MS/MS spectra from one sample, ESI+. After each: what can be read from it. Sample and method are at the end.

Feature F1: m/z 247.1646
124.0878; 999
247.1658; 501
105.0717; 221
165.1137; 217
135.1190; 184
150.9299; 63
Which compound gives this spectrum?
Tentative composition C12H19N6+. This scan alone may not settle the call. (p = 0.84). Retention time: 450 s.

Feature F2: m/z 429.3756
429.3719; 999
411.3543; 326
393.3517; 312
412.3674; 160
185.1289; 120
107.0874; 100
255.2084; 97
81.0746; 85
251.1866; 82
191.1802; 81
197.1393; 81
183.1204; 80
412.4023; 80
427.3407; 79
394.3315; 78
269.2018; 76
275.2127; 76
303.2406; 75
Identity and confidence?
Tentative composition C29H49O2+. This scan alone may not settle the call. Retention time: 452 s.

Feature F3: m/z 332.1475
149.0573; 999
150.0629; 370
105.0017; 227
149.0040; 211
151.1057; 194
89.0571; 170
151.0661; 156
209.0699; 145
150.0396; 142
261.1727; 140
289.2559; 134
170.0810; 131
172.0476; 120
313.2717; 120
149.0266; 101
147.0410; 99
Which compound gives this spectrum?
Tentative composition C18H22NO5+. Some main peaks are unassigned, so the spectrum may be mixed. Retention time: 453 s.

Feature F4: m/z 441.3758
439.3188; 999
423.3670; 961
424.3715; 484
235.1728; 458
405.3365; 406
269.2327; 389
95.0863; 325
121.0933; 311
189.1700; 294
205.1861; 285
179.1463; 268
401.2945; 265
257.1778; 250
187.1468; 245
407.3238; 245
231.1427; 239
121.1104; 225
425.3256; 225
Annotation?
Mass differences fit H2O to 423.3670. Tentative composition C30H49O2+. This scan alone may not settle the call. Some main peaks are unassigned, so the spectrum may be mixed. Retention time: 455 s.

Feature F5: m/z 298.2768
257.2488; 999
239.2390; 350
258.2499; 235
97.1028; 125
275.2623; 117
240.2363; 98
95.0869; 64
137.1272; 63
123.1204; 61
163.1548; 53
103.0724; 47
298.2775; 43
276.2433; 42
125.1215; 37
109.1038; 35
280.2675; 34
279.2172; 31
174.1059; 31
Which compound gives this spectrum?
Tentative composition C18H36NO2+. This scan alone may not settle the call. (p = 0.89). Retention time: 455 s.

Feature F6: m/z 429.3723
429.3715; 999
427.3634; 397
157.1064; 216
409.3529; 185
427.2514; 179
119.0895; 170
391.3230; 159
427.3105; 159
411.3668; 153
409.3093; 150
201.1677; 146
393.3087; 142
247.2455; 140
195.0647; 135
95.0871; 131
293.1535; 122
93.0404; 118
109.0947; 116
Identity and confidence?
Tentative composition C29H49O2+. Some main peaks are unassigned, so the spectrum may be mixed. Retention time: 455 s.

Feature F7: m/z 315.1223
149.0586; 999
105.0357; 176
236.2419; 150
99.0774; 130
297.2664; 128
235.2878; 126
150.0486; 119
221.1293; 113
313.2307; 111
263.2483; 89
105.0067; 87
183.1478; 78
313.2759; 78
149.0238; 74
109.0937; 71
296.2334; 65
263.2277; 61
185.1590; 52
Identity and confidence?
[M+H]+ of C18H18O5; best candidate, uncertain: Diethylene glycol dibenzoate, O=C(OCCOCCOC(=O)c1ccccc1)c1ccccc1. Some main peaks are unassigned, so the spectrum may be mixed. Retention time: 457 s.

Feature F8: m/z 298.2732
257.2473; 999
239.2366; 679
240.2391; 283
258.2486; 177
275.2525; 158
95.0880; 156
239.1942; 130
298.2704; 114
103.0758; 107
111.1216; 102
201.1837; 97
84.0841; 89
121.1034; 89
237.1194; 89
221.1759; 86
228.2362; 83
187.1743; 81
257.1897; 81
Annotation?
Tentative composition C18H36NO2+. This scan alone may not settle the call. (p = 0.85). Retention time: 458 s.

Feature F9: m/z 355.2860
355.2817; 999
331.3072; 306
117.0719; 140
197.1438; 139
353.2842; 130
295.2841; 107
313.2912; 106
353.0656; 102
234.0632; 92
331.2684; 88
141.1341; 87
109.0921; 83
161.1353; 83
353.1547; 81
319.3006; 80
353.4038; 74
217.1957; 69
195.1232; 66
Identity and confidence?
Tentative composition C21H39O4+. This scan alone may not settle the call. Retention time: 459 s.

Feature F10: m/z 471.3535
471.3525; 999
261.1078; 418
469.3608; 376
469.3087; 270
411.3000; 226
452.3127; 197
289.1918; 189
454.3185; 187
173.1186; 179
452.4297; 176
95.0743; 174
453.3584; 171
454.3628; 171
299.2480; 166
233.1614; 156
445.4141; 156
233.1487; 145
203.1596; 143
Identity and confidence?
Formula: undetermined. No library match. Retention time: 460 s.

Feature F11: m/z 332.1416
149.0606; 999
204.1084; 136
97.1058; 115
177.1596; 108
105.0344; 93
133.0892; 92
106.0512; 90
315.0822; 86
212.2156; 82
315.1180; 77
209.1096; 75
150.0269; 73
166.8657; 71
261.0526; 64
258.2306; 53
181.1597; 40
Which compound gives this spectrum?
Candidate ion formulas, none certain: C18H23NO3P+ 0.44; C13H22N3O7+ 0.19. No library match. Retention time: 460 s.

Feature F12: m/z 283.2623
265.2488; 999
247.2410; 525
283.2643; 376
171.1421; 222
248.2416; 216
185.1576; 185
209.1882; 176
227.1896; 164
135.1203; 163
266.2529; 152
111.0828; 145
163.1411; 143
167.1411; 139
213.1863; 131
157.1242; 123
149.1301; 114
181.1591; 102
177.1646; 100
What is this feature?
Mass differences fit 2 H2O to 247.2410. Fragments: 247.2410 C18H31+, 209.1882 C14H25O+. Composition C18H35O2+; not identified further. Retention time: 461 s.

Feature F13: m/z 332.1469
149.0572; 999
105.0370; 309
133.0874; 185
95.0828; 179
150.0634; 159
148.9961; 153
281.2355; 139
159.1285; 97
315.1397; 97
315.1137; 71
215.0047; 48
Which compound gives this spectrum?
Composition C18H22NO5+; not identified further. This scan alone may not settle the call. Some main peaks are unassigned, so the spectrum may be mixed. Retention time: 462 s.

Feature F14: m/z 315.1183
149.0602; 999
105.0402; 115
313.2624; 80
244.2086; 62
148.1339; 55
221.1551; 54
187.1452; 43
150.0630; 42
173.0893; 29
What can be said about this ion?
Likely Diethylene glycol dibenzoate, O=C(OCCOCCOC(=O)c1ccccc1)c1ccccc1 (C18H18O5, [M+H]+). This scan alone may not settle the call. (p = 0.74). Retention time: 465 s.
Candidates for C18H18O5 [M+H]+, with the chance of each: Diethylene glycol dibenzoate, O=C(OCCOCCOC(=O)c1ccccc1)c1ccccc1, p=0.74; not listed, p=0.26

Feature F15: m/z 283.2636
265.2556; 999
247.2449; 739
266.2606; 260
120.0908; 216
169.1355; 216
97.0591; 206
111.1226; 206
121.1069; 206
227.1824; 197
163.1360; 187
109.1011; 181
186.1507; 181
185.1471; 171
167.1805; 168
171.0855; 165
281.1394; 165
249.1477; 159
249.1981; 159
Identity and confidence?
Mass differences fit H2O to 265.2556, 2 H2O to 247.2449. Peaks explained: 265.2556 C18H33O+, 247.2449 C18H31+, 167.1805 C12H23+, 109.1011 C8H13+. C18H35O2+; most likely C18H34O2 as [M+H]+. No structure assigned. Retention time: 467 s.

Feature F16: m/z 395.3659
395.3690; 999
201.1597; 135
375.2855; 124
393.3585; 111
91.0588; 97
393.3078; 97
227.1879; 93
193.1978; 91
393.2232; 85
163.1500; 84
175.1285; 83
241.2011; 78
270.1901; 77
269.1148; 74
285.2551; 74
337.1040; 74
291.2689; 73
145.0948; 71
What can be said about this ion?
Tentative composition C29H47+. Another ion of the same compound would help confirm this. Retention time: 471 s.

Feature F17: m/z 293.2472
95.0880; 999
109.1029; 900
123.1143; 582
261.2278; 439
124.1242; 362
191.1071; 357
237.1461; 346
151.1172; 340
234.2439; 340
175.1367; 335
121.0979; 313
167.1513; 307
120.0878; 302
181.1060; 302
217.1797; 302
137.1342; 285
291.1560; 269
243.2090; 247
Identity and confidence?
By mass alone: 137.1342 C10H17+, 109.1029 C8H13+. Formula: undetermined. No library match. Retention time: 472 s.

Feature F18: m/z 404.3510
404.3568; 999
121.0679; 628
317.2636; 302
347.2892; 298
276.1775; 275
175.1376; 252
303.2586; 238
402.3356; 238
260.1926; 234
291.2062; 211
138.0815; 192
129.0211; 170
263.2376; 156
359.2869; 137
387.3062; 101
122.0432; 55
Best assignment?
Tentative composition C26H46NO2+. This scan alone may not settle the call. Retention time: 474 s.

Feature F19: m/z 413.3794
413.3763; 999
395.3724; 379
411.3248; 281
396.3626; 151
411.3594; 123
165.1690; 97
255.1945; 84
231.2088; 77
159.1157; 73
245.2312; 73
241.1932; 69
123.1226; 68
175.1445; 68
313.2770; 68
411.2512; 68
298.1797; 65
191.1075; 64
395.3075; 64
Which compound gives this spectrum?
Mass differences fit H2O to 395.3724. Composition C29H49O+; not identified further. This scan alone may not settle the call. Retention time: 474 s.

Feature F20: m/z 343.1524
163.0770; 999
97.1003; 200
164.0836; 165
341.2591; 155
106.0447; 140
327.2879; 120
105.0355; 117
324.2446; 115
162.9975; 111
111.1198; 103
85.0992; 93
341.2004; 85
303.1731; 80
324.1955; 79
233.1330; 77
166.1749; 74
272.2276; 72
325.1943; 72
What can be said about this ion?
Main product ions: 233.1330 C18H17+, 163.0770 C10H11O2+, 97.1003 C7H13+, 85.0992 C6H13+. Likely Di(propylene glycol) dibenzoate, CC(COCC(C)OC(=O)c1ccccc1)OC(=O)c1ccccc1 (C20H22O5, [M+H]+). (p = 0.72). Retention time: 480 s.
Candidates for C20H22O5 [M+H]+, with the chance of each: Di(propylene glycol) dibenzoate, CC(COCC(C)OC(=O)c1ccccc1)OC(=O)c1ccccc1, p=0.72; 3-(2-benzoyloxypropoxy)propyl benzoate, CC(COCCCOC(=O)c1ccccc1)OC(=O)c1ccccc1, p=0.04; 2-(2-benzoyloxypropoxy)propyl benzoate, CC(COC(=O)c1ccccc1)OCC(C)OC(=O)c1ccccc1, p=0.04; not listed, p=0.20

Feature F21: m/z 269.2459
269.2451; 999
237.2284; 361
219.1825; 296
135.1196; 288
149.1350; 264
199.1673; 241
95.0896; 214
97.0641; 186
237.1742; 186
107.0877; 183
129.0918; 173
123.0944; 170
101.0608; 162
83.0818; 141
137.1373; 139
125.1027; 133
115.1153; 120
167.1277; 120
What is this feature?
Tentative composition C17H33O2+. This scan alone may not settle the call. Some main peaks are unassigned, so the spectrum may be mixed. Retention time: 484 s.

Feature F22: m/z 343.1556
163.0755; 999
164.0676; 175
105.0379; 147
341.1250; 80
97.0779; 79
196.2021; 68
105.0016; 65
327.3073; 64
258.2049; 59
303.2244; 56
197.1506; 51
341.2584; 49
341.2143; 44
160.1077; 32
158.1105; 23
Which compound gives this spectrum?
[M+H]+ of C20H22O5; best candidate, uncertain: Di(propylene glycol) dibenzoate, CC(COCC(C)OC(=O)c1ccccc1)OC(=O)c1ccccc1. This scan alone may not settle the call. (p = 0.57). Retention time: 484 s.
Candidates for C20H22O5 [M+H]+, with the chance of each: Di(propylene glycol) dibenzoate, CC(COCC(C)OC(=O)c1ccccc1)OC(=O)c1ccccc1, p=0.57; 2-(2-benzoyloxypropoxy)propyl benzoate, CC(COC(=O)c1ccccc1)OCC(C)OC(=O)c1ccccc1, p=0.10; 3-(3-benzoyloxypropoxy)propyl benzoate, O=C(OCCCOCCCOC(=O)c1ccccc1)c1ccccc1, p=0.09; 2-(1-benzoyloxypropan-2-yloxy)propyl benzoate, CC(COC(=O)c1ccccc1)OC(C)COC(=O)c1ccccc1, p=0.08; not listed, p=0.16

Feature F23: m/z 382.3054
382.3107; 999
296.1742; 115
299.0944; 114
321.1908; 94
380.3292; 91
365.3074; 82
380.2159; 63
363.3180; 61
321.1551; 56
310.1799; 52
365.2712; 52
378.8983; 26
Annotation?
Tentative composition C24H41NNaO+. Another ion of the same compound would help confirm this. Retention time: 485 s.

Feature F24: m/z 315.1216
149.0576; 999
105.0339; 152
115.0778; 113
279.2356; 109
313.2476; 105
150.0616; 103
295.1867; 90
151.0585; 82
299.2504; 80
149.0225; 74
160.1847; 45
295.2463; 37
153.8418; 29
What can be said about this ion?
Composition C18H19O5+; not identified further. This scan alone may not settle the call. Some main peaks are unassigned, so the spectrum may be mixed. Retention time: 487 s.

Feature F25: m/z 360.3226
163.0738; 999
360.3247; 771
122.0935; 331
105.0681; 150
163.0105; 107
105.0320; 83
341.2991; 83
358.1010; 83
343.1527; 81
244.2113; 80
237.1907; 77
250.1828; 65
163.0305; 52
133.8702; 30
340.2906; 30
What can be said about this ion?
Composition C24H42NO+; not identified further. This scan alone may not settle the call. Retention time: 488 s.

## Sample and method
Source given for the study: environmental samples
Acquired on: maXis
Method: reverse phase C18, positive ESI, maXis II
Treatment: cadaver decomposition
Setting: semi-arid steppe facility
Material: soil swab near human cadaver
Data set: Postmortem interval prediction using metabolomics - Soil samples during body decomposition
